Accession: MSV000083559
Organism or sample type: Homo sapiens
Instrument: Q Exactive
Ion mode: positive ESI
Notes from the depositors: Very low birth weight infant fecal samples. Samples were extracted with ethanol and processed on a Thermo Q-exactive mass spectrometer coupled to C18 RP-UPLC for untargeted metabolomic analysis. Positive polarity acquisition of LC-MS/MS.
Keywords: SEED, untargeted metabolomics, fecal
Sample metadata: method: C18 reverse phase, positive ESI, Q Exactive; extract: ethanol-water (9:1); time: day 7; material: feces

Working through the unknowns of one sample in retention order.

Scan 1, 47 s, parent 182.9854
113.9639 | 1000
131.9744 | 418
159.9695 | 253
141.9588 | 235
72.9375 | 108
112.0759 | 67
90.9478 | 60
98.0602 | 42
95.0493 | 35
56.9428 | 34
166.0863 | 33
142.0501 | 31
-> Reads as inorganic or metal-containing ion. Confidence 0.80.

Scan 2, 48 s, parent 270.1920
175.0970 | 1000 C9H11N4+ loss of C3H13NO2
148.1123 | 952 C10H14N+
177.0075 | 617
122.0964 | 419 C8H12N+
87.0444 | 408 C4H7O2+
105.0700 | 377 C8H9+
121.0650 | 274 C8H9O+
149.0121 | 257
84.0810 | 223 C5H10N+
195.0181 | 210
89.0599 | 210
253.1551 | 206
125.1075 | 195 C7H13N2+
81.0703 | 177 C6H9+
-> C12H24N5O2+; most likely C12H23N5O2 as [M+H]+. No structure assigned. This scan alone may not settle the call. Confidence 0.70.
Candidates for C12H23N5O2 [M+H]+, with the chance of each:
cyclo(L-Leu-Arg), CC(C)CC1NC(=O)C(CCCNC(=N)N)NC1=O (23%)
CCC(C)C1NC(=O)C(CCCNC(=N)N)NC1=O (in silico) (5%)
other (72%)

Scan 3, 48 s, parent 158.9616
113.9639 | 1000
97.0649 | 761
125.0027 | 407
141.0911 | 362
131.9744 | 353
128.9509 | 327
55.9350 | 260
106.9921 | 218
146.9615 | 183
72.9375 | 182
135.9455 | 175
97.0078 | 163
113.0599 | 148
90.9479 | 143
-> Reads as inorganic or metal-containing ion. Confidence 0.80.

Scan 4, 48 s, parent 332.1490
149.0600 | 1000 C9H9O2+
122.0966 | 133
150.0633 | 104
105.0701 | 104 C8H9+
105.0337 | 77 C7H5O+
-> Tentatively Diethylene glycol dibenzoate, O=C(OCCOCCOC(=O)c1ccccc1)c1ccccc1 (C18H18O5, [M+NH4]+). Likely class: Benzene and substituted derivatives. Confidence 0.69.
Candidates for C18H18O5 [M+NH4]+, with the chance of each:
Diethylene glycol dibenzoate, O=C(OCCOCCOC(=O)c1ccccc1)c1ccccc1 (69%)
other (31%)

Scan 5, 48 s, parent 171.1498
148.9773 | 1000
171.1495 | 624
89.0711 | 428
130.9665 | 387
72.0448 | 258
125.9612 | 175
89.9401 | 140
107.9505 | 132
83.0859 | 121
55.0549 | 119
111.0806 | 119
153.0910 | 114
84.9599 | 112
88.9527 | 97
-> Tentative composition C9H19N2O+. Much of the strong signal is not assigned to this ion.

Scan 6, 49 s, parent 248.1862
86.0967 | 1000
201.1235 | 672
215.0893 | 669
132.1020 | 487
70.0291 | 380
185.1173 | 296 C10H17O3+ loss of C2H9NO
155.1068 | 263 C9H15O2+ loss of C3H11NO2
167.1068 | 229 C10H15O2+ loss of C2H11NO2
109.0650 | 186 C7H9O+
121.0649 | 168 C8H9O+
74.0241 | 165
127.0756 | 161 C7H11O2+
124.0869 | 129
161.0969 | 128
-> Tentative composition C12H26NO4+. This scan alone may not settle the call. Confidence 0.75.

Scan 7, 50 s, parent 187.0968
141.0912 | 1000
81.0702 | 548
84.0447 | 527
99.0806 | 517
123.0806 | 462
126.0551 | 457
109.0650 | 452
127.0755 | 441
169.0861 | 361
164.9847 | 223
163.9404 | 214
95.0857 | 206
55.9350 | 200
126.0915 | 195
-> Mass differences fit H2O to 169.0861, CH2O2 to 141.0912, C2H4O2 to 127.0755, CH2O2 + H2O to 123.0806. Small ions: 95.0857 C7H11+, 81.0702 C6H9+.

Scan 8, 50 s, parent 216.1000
121.0650 | 1000 C8H9O+ loss of C5H5NO
96.0445 | 232 C5H6NO+
216.1027 | 188 precursor
122.0683 | 90
189.0439 | 66
70.0656 | 58 C4H8N+
155.0705 | 55
173.0811 | 48
93.0699 | 46 C7H9+
111.0441 | 42 C6H7O2+
181.0863 | 37
157.0265 | 36
139.0760 | 32
99.0442 | 31
-> C13H14NO2+; most likely C13H13NO2 as [M+H]+. No structure assigned. Confidence 0.80.

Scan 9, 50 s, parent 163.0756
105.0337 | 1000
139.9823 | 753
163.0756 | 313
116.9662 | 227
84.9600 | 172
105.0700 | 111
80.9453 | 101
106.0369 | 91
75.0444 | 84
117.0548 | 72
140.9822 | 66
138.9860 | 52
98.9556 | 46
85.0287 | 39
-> The ion is C10H11O2+. Possibly formed in the source.

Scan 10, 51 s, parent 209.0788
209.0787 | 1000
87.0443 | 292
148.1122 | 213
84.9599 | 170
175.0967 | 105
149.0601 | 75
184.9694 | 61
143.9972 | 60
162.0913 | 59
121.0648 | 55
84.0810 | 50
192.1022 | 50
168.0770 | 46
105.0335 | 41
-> Small ions: 87.0443 C4H7O2+.

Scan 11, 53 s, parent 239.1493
89.0599 | 1000 C4H9O2+
133.0861 | 419 C6H13O3+
163.0757 | 413
105.0337 | 397 C7H5O+
59.0497 | 193 C3H7O+
195.1230 | 186 C8H19O5+ loss of C2H4O
197.0671 | 186
73.0288 | 126 C3H5O2+
220.1332 | 85
239.1498 | 64 precursor
105.0700 | 63 C8H9+
162.0911 | 49
149.0595 | 48
177.1126 | 47 C8H17O4+ loss of C2H6O2
-> Likely pentaethylene glycol, OCCOCCOCCOCCOCCO or a close isomer (C10H22O6, [M+H]+). Likely class: Organooxygen compounds. Confidence 0.72.
Candidates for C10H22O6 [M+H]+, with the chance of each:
pentaethylene glycol, OCCOCCOCCOCCOCCO (45%)
other (55%)

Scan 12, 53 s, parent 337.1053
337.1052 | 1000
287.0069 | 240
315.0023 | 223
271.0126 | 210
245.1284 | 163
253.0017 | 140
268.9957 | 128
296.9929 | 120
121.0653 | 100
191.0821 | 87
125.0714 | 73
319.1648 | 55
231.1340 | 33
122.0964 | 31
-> Tentative composition C18H18NaO5+. This scan alone may not settle the call.

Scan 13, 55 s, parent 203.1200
121.0650 | 1000 C8H9O+ loss of C4H6N2
203.1182 | 953 precursor
83.0607 | 949 C4H7N2+
141.0912 | 550
169.0862 | 476
187.0968 | 243
109.0650 | 212 C7H9O+ loss of C5H6N2
127.0755 | 182
81.0702 | 175 C6H9+
126.0551 | 116
99.0807 | 105 C6H11O+
122.0684 | 91
138.0551 | 88
125.0599 | 87
-> C12H15N2O+; most likely C12H14N2O as [M+H]+. No structure assigned. Confidence 0.87.

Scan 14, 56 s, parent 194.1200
89.0599 | 1000
194.1178 | 820 precursor
135.0441 | 369 C8H7O2+ loss of C3H9N
133.0861 | 257
149.0124 | 203
70.0656 | 173 C4H8N+
164.9848 | 145
58.0657 | 108 C3H8N+
177.0074 | 87
131.0017 | 73
87.0443 | 72 C4H7O2+
98.0602 | 50 C5H8NO+ loss of C6H8O
107.0706 | 49
167.0229 | 42
-> C11H16NO2+; most likely C11H15NO2 as [M+H]+. No structure assigned. Confidence 0.86.

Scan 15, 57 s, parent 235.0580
235.0579 | 1000 precursor
105.0700 | 378 C8H9+
216.1593 | 69
134.0965 | 52
155.1068 | 45
218.1183 | 43
179.1067 | 43
103.0393 | 42 C4H7O3+
72.0811 | 34
199.0965 | 34
87.0442 | 31 C4H7O2+
207.0548 | 29
57.0704 | 28 C4H9+
97.0649 | 18 C6H9O+
-> Tentative composition C10H12NaO5+. This ion alone may not settle the call. Confidence 0.67.

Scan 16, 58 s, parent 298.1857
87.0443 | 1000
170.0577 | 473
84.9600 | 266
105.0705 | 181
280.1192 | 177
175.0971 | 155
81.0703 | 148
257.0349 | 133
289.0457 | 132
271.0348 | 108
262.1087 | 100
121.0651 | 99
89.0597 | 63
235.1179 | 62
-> The ion is C12H28NO7+. This scan alone may not settle the call.

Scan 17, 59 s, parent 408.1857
167.0706 | 1000 C9H11O3+
188.0712 | 433 C11H10NO2+
211.0968 | 148 C11H15O4+
205.0979 | 124
168.0739 | 99
229.1074 | 93 C11H17O5+
70.0655 | 40
213.1226 | 40
193.0866 | 37
181.0855 | 32
166.0724 | 30
-> The ion is C17H30NO10+. This scan alone may not settle the call. Confidence 0.95.

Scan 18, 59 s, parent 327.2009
89.0599 | 1000 C4H9O2+
133.0861 | 589 C6H13O3+
283.1746 | 195 C12H27O7+ loss of C2H4O
73.0289 | 121 C3H5O2+
177.1127 | 119 C8H17O4+
327.2032 | 82 precursor
85.0285 | 81 C4H5O2+
282.0410 | 68
87.0442 | 65 C4H7O2+
202.0840 | 64
121.0649 | 41 C8H9O+
-> Tentatively heptaethylene glycol, OCCOCCOCCOCCOCCOCCOCCO (C14H30O8, [M+H]+). Likely class: Organooxygen compounds. Confidence 0.58.
Candidates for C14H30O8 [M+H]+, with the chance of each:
heptaethylene glycol, OCCOCCOCCOCCOCCOCCOCCO (58%)
other (42%)

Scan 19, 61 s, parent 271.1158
271.1155 | 1000 precursor
87.0443 | 349 C4H7O2+
103.0391 | 132 C4H7O3+
131.0706 | 110 C6H11O3+
125.1075 | 101
227.1759 | 101
235.1180 | 83 C10H19O6+ loss of CHNa
219.1236 | 73 C10H19O5+ loss of CHNaO
248.9011 | 66
192.9105 | 66
105.0700 | 60 C8H9+
85.0286 | 59 C4H5O2+
236.1276 | 58
252.1232 | 54
-> Tentative composition C11H20NaO6+. This ion alone may not settle the call. Confidence 0.66.

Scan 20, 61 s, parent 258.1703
258.1697 | 1000 precursor
58.0657 | 745 C3H8N+
123.1171 | 265 C9H15+
140.0683 | 264
89.0599 | 239 C4H9O2+
72.0811 | 222 C4H10N+
81.0701 | 219 C6H9+
240.1536 | 203
134.0893 | 136
90.0631 | 128
128.0704 | 121 C6H10NO2+
105.0699 | 109 C8H9+
121.0651 | 108 C8H9O+
74.0967 | 104 C4H12N+
-> C13H24NO4+; most likely C13H23NO4 as [M+H]+. No structure assigned. Confidence 0.82.
Candidates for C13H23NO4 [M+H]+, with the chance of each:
4-oxo-4-(2,2,6,6-tetramethylpiperidin-4-yl)oxybutanoic acid, CC1(C)CC(OC(=O)CCC(=O)O)CC(C)(C)N1 (24%)
COC(=O)CC(=O)OC1CC(C)(C)NC(C)(C)C1 (5%)
other (71%)

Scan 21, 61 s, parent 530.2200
140.0684 | 1000
167.0705 | 671 C9H11O3+
137.0598 | 506 C8H9O2+
138.0549 | 63
204.0868 | 47 C8H14NO5+
303.1227 | 45 C17H19O5+
126.0554 | 43
74.0967 | 36
125.0219 | 32
-> Tentative composition C24H36NO12+. This scan alone may not settle the call. Confidence 0.71.

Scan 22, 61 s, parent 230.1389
86.0967 | 1000 C5H12N+
72.0812 | 616 C4H10N+
116.0708 | 262 C5H10NO2+
97.0649 | 72 C6H9O+
185.1653 | 49
132.1020 | 44 C6H14NO2+ loss of C5H6O2
70.0655 | 42 C4H8N+
121.0649 | 35
-> The ion is C11H20NO4+. Likely class: Carboxylic acids and derivatives. This scan alone may not settle the call. Confidence 0.98.

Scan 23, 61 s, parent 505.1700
505.1686 | 1000 precursor
175.0367 | 217 C8H8NaO3+
163.0603 | 173 C6H11O5+
75.0445 | 137 C3H7O2+
85.0287 | 125 C4H5O2+
145.0496 | 122 C6H9O4+
140.0681 | 110
138.0552 | 85
126.0550 | 84
91.0390 | 73 C3H7O3+
195.1136 | 57
97.0287 | 40 C5H5O2+
127.0390 | 37 C6H7O3+
84.0446 | 37
-> C23H30NaO11+; most likely C23H30O11 as [M+Na]+. No structure assigned. This scan alone may not settle the call. Confidence 0.80.
Candidates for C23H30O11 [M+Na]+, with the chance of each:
COc1cc(C(CO)C(O)c2ccc(OC3OC(CO)C(O)C(O)C3O)c(OC)c2)ccc1O (12%)
other (88%)

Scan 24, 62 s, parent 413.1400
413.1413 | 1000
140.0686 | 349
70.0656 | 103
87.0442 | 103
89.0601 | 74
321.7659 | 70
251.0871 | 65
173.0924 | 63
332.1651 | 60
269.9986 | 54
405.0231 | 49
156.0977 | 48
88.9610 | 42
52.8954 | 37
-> Mass differences fit C6H10O5 to 251.0871. Small ions: 89.0601 C4H9O2+, 87.0442 C4H7O2+, 70.0656 C4H8N+. Commonly read as 89.0601 (polyethylene glycol unit), 70.0656 (proline immonium), though other structures fit.

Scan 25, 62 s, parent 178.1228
178.1228 | 1000 precursor
119.0493 | 420 C8H7O+ loss of C3H9N
58.0657 | 186 C3H8N+
149.0124 | 121
73.0288 | 110
91.0543 | 95 C7H7+ loss of C4H9NO
128.9508 | 57
146.9614 | 39
120.0527 | 36
167.0230 | 32
131.0017 | 30
105.0336 | 29 C7H5O+ loss of C4H11N
56.9653 | 25
135.9455 | 20
-> C11H16NO+; most likely C11H16NO as [M]+. No structure assigned. Confidence 0.83.
Candidates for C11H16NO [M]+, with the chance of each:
trimethyl(phenacyl)azanium, C[N+](C)(C)CC(=O)c1ccccc1 (52%)
other (48%)

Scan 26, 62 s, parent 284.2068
239.1492 | 1000 C10H23O6+ loss of C2H7N
89.0599 | 863 C4H9O2+
133.0861 | 625 C6H13O3+
266.1386 | 303
240.1524 | 129
177.1126 | 102
105.0700 | 95 C8H9+
151.0968 | 53 C6H15O4+
134.0980 | 51
267.1424 | 51
248.1280 | 46
121.0649 | 45 C8H9O+
195.1234 | 43 C8H19O5+ loss of C4H11NO
90.0631 | 38
-> Tentatively 3,6,9,12,15-Pentaoxaheptadecan-1-ol, CCOCCOCCOCCOCCOCCO (C12H26O6, [M+NH4]+). Likely class: Organooxygen compounds. Confidence 0.54.
Candidates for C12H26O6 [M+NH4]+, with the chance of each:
3,6,9,12,15-Pentaoxaheptadecan-1-ol, CCOCCOCCOCCOCCOCCO (54%)
other (46%)

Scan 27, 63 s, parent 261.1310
261.1309 | 1000 precursor
121.0649 | 219 C8H9O+
180.1021 | 82
138.0915 | 48
201.0217 | 32
218.0487 | 26
122.0683 | 26
86.0966 | 11
181.1055 | 11
72.0812 | 9
137.0600 | 7
-> Tentatively pentaethylene glycol, OCCOCCOCCOCCOCCO (C10H22O6, [M+Na]+). This ion alone may not settle the call. Confidence 0.67.

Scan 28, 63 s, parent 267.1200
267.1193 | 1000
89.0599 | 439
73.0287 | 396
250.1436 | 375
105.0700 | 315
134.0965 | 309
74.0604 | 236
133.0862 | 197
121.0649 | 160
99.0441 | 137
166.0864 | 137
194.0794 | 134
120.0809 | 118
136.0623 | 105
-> Small ions: 134.0965 C9H12N+, 120.0809 C8H10N+, 105.0700 C8H9+, 89.0599 C4H9O2+, 74.0604 C3H8NO+, 73.0287 C3H5O2+. Commonly read as 120.0809 (phenylalanine immonium), 89.0599 (polyethylene glycol unit), though other structures fit.

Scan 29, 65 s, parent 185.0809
125.0599 | 1000 C7H9O2+ loss of C2H4O2
84.9599 | 942
126.0551 | 400
121.0651 | 247 C8H9O+ loss of CH2O2 + H2O
139.0756 | 238 C8H11O2+ loss of CH2O2
143.9970 | 228
117.9798 | 217
109.0649 | 207 C7H9O+ loss of C2H4O3
85.0650 | 202 C5H9O+
102.9705 | 200
113.9638 | 199
105.0702 | 186 C8H9+ loss of CH4O4
167.1069 | 166
149.0602 | 153 C9H9O2+ loss of 2 H2O
-> C9H13O4+; most likely C9H12O4 as [M+H]+. No structure assigned. Confidence 0.79.
